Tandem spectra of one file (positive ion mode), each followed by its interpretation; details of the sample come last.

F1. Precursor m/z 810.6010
146.9827 100 C2H5NaO4P+
265.2543 2
467.2560 5 C23H41NaO6P+
605.5541 47 C39H73O4+
627.5362 72
751.5292 26 C41H77NaO8P+ (C3H9N lost)
810.6031 11 C44H86NNaO8P+ (precursor)
Ion formula probably C44H86NNaO8P+. This scan alone may not settle the call. Retention time: 22.3 min.

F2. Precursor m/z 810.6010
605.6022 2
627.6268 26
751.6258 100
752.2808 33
Ion formula probably C44H86NNaO8P+. This scan alone may not settle the call. Retention time: 22.4 min.

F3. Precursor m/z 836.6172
146.9827 100 C2H5NaO4P+
184.0744 18
265.2540 3
293.2853 3
467.2560 5 C23H41NaO6P+
631.5696 41
652.5958 6
653.5511 67
777.5439 18 C43H79NaO8P+ (C3H9N lost)
836.6189 6 C46H88NNaO8P+ (precursor)
Likely formula C46H88NO8P ([M+Na]+, ion C46H88NNaO8P+). Class: Glycerophospholipids. This scan alone may not settle the call. Retention time: 22.4 min.

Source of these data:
Organism or sample type: Homo sapiens
Mass spectrometer: LTQ Orbitrap Velos
Treatment: viral protein orf7a plasmid
Strain: HEK293T
Material: cells
Time: 48 h
Study: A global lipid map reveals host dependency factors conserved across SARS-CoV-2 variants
